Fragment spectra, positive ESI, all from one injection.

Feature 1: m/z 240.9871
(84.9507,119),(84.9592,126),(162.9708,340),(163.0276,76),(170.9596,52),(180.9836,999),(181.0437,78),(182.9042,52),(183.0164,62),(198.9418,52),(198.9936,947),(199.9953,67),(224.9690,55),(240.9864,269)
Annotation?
Likely inorganic or metal-containing ion. Retention 16 s.

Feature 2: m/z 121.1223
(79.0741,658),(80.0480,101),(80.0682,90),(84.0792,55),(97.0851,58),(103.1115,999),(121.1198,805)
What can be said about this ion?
Losses from the precursor: H2O to 103.1115, C3H6 to 79.0741. Low-mass fragments fit 103.1115 C6H15O+. No formula scored well. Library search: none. Retention 18 s.

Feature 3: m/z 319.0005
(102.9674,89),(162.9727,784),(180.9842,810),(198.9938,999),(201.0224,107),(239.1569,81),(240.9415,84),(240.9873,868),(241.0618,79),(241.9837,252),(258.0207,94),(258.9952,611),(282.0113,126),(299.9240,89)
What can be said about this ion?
Likely iron adduct ion: FeC6H17NO8S+. Retention 21 s.

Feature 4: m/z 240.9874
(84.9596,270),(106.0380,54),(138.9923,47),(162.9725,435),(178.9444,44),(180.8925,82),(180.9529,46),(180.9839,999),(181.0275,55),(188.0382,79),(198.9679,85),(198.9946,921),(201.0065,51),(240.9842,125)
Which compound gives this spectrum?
Likely inorganic or metal-containing ion. Retention 50 s.

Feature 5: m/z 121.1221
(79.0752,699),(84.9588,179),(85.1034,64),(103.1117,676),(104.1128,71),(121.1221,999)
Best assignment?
Losses from the precursor: H2O to 103.1117, C3H6 to 79.0752. Low-mass fragments fit 103.1117 C6H15O+. No formula scored well. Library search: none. Retention 51 s.

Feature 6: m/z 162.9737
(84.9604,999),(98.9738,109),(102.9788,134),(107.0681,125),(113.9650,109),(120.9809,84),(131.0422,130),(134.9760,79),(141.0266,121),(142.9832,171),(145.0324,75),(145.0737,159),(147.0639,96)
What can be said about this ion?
Likely inorganic or metal-containing ion. A better scan would help confirm this. Retention 56 s.

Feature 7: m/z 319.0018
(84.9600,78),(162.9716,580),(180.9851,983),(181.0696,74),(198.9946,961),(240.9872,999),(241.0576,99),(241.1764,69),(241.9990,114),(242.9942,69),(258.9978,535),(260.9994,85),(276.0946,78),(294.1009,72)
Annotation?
Likely iron adduct ion: FeC6H17NO8S+. Retention 57 s.

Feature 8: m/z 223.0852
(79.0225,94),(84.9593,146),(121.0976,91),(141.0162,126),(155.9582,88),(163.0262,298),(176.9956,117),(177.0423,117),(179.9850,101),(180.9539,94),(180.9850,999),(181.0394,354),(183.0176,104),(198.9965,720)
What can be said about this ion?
Losses from the precursor: C2H6O to 177.0423. No formula scored well. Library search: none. Retention 59 s.

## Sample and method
MS platform: maXis
Run type: blank
Title: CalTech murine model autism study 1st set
